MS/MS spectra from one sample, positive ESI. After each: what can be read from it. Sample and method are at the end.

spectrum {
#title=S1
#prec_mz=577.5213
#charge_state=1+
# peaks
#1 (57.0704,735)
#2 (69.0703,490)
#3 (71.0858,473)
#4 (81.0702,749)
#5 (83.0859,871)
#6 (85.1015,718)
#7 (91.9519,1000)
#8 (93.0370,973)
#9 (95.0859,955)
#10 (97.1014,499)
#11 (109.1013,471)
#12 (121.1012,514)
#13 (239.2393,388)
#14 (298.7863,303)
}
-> Ion formula probably C37H69O4+. Class: Glycerolipids. Confidence 0.82. Observed at 22.2 min. Energy setting: 27.5.
Peaks: 239.2393 = C16H31O+ | 121.1012 = C9H13+ | 109.1013 = C8H13+ | 97.1014 = C7H13+ | 95.0859 = C7H11+ | 85.1015 = C6H13+ | 83.0859 = C6H11+ | 81.0702 = C6H9+ | 71.0858 = C5H11+ | 69.0703 = C5H9+ | 57.0704 = C4H9+

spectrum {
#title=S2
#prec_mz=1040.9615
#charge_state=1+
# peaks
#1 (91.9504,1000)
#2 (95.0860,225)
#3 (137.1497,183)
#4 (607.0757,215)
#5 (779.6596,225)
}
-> Composition C67H126NO6+; not identified further. A better scan would help confirm this. Much of the strong signal is not assigned to this ion. Observed at 22.2 min. Energy setting: 27.5.

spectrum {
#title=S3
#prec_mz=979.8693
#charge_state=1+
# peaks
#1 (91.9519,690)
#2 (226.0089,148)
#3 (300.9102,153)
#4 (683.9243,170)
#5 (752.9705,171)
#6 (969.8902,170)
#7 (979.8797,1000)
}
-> Composition C62H116NaO6+; not identified further. This ion alone may not settle the call. Much of the strong signal is not assigned to this ion. Observed at 22.2 min. Energy setting: 27.5.

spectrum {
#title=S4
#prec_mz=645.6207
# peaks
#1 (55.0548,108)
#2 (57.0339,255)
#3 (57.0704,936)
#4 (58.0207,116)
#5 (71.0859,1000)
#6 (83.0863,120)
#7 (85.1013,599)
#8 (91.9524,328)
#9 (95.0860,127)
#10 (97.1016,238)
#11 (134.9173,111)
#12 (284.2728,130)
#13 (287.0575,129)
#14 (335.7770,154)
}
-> Formula candidates: C43H81O3+ 0.33. Fragments with one fitting formula: 97.1016 C7H13+, 95.0860 C7H11+, 85.1013 C6H13+, 83.0863 C6H11+, 71.0859 C5H11+, 57.0704 C4H9+, 57.0339 C3H5O+, 55.0548 C4H7+. Observed at 22.2 min. Energy setting: 27.5.

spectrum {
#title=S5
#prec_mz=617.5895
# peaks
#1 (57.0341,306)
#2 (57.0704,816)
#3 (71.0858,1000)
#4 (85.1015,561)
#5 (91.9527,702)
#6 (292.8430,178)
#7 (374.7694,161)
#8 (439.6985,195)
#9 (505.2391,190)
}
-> Fragments with one fitting formula: 85.1015 C6H13+, 71.0858 C5H11+, 57.0704 C4H9+, 57.0341 C3H5O+. Observed at 22.2 min. Energy setting: 27.5.

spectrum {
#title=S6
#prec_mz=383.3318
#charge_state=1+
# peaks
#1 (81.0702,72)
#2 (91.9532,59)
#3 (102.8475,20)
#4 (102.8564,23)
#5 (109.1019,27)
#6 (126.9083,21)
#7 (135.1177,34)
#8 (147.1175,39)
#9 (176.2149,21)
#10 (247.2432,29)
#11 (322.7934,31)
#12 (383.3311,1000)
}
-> Ion formula probably C27H43O+. Confidence 0.71. Observed at 22.2 min. Energy setting: 27.5.
Peaks: 383.3311 = precursor | 247.2432 = C18H31+ | 147.1175 = C11H15+ | 135.1177 = C10H15+ | 109.1019 = C8H13+ | 81.0702 = C6H9+
Candidates, with the chance of each: 28% 20,22-dihydroxycholesterol, CC(C)CCC(O)C(C)(O)C1CCC2C3CC=C4CC(O)CCC4(C)C3CCC21C as [M+H-2H2O]+ | 3% 25-epoxycholesterol, CC(CCC1OC1(C)C)C1CCC2C3CC=C4CC(O)CCC4(C)C3CCC12C as [M+H-H2O]+ | 69% none of these

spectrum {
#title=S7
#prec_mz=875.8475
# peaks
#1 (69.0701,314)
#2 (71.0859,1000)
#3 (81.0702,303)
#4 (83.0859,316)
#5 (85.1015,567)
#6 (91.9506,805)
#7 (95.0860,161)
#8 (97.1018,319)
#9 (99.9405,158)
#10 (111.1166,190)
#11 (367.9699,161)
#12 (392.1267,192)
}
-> Ion formula probably C57H111O5+. Observed at 22.2 min. Energy setting: 27.5.
Peaks: 111.1166 = C8H15+ | 97.1018 = C7H13+ | 95.0860 = C7H11+ | 85.1015 = C6H13+ | 83.0859 = C6H11+ | 81.0702 = C6H9+ | 71.0859 = C5H11+ | 69.0701 = C5H9+

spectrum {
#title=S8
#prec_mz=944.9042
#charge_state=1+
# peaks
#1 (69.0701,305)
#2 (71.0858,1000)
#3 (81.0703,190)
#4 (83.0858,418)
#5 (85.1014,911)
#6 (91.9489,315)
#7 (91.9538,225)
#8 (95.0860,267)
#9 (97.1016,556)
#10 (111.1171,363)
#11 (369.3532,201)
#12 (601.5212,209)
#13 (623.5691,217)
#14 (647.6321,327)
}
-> Ion formula probably C61H118NO5+. A better scan would help confirm this. Confidence 0.75. Observed at 22.2 min. Energy setting: 27.5.
Peaks: 647.6321 = C43H83O3+ | 369.3532 = C27H45+ | 111.1171 = C8H15+ | 97.1016 = C7H13+ | 95.0860 = C7H11+ | 85.1014 = C6H13+ | 83.0858 = C6H11+ | 81.0703 = C6H9+ | 71.0858 = C5H11+ | 69.0701 = C5H9+

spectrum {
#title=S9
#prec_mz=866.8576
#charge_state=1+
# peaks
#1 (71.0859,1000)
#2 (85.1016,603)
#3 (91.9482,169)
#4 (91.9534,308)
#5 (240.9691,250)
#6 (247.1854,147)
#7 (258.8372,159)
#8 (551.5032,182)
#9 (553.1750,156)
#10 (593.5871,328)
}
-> Ion formula probably C55H112NO5+. Observed at 22.2 min. Energy setting: 27.5.
Peaks: 593.5871 = C39H77O3+ | 85.1016 = C6H13+ | 71.0859 = C5H11+

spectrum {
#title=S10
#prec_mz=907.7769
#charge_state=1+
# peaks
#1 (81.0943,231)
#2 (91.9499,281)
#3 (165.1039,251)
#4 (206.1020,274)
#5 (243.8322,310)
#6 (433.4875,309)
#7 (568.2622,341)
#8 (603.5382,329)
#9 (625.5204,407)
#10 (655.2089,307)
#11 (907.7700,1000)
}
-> Likely formula C59H102O6 ([M+H]+, ion C59H103O6+). Much of the strong signal is not assigned to this ion. Observed at 22.2 min. Energy setting: 27.5.

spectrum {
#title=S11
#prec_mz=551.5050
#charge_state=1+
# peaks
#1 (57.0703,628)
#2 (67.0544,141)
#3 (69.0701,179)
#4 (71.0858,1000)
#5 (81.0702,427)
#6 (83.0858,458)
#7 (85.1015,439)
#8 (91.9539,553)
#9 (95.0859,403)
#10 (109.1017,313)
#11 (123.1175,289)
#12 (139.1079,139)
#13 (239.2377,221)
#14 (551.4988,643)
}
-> Fragments with one fitting formula: 123.1175 C9H15+, 109.1017 C8H13+, 95.0859 C7H11+, 85.1015 C6H13+, 83.0858 C6H11+, 81.0702 C6H9+, 71.0858 C5H11+, 69.0701 C5H9+, 67.0544 C5H7+, 57.0703 C4H9+. Observed at 22.2 min. Energy setting: 27.5.

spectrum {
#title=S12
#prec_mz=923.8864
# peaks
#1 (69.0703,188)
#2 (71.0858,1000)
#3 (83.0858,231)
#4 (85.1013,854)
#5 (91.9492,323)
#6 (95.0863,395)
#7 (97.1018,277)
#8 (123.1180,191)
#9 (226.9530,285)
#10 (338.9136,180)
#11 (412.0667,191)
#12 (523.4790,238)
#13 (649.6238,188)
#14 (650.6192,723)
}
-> Ion formula probably C58H116NO6+. The spectrum may be mixed. Observed at 22.2 min. Energy setting: 27.5.

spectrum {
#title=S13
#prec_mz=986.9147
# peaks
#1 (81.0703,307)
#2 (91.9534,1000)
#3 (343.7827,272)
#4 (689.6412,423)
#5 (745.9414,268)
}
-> Composition C63H120NO6+; not identified further. A better scan would help confirm this. Much of the strong signal is not assigned to this ion. Observed at 22.2 min. Energy setting: 27.5.

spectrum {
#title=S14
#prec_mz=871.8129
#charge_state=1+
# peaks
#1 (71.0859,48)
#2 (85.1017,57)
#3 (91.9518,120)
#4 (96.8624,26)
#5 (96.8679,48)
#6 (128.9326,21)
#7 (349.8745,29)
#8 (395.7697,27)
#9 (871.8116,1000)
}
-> Ion formula probably C55H108NaO5+. Observed at 22.2 min. Energy setting: 27.5.

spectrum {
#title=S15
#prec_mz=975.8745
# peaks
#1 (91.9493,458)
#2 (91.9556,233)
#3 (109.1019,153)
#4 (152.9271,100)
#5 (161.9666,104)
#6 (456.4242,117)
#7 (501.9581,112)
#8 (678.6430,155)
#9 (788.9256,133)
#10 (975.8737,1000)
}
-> Ion formula probably C63H116NaO5+. This ion alone may not settle the call. The spectrum may be mixed. Observed at 22.2 min. Energy setting: 27.5.

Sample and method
Mass spectrometer: Thermo Q Exactive Orbitrap
Run type: pooled QC
Run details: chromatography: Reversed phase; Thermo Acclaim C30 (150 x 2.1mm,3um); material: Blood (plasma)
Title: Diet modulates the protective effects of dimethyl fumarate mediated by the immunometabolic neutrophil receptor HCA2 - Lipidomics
